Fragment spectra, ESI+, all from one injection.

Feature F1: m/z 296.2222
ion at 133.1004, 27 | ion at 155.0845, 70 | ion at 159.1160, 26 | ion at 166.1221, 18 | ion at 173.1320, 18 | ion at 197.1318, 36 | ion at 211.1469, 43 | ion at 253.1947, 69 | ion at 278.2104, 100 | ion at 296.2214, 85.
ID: Losses from the precursor: H2O to 278.2104. Small ions: 166.1221 C10H16NO+. Retention 371 s.

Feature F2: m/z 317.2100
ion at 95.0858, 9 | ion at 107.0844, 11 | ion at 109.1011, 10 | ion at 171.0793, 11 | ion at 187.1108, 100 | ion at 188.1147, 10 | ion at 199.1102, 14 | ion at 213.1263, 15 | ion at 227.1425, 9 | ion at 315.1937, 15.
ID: Ion C20H29O3+, likely [M+H]+ of C20H28O3; structure open. A better scan would help confirm this. Confidence 0.85. Retention 376 s.
Chance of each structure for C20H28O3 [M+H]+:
- CC(C)c1ccc2c(c1)C(O)CC1C(C)(C(=O)O)CCCC21C, p=15%
- CC(C)c1ccc2c(c1)C(=O)CC1C2(C)CCC(O)C1(C)CO, p=11%
- 12-Hydroxydehydroabietic Acid, CC(C)c1cc2c(cc1O)C1(C)CCCC(C)(C(=O)O)C1CC2, p=6%
- 4beta-Carboxy-19-nortotarol, CC(C)c1c(O)ccc2c1CCC1C(C)(C(=O)O)CCCC21C, p=5%
- Majusanic acid E, CC(CO)c1ccc2c(c1)CCC1C(C)(C(=O)O)CCCC21C, p=3%
- other, p=60%
Annotated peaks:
- 95.0858 C7H11+
- 107.0844 C8H11+
- 109.1011 C8H13+
- 171.0793 C12H11O+ loss of C8H18O2
- 187.1108 C13H15O+ loss of C7H14O2
- 199.1102 C14H15O+ loss of C6H14O2
- 213.1263 C15H17O+ loss of C5H12O2
- 227.1425 C16H19O+ loss of C4H10O2

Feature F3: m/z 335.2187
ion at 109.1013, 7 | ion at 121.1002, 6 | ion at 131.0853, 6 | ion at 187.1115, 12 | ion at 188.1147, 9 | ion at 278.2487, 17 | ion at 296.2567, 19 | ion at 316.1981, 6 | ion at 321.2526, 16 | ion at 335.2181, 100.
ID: Ion formula probably C20H31O4+. This spectrum alone may not be enough to confirm it. Retention 376 s.

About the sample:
Sample origin: Mus musculus
Mass spectrometer: maXis
Preparation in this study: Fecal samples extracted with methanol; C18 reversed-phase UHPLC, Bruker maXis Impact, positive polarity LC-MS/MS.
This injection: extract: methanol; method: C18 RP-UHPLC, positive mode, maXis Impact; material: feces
Title: SEED Mouse Fecal
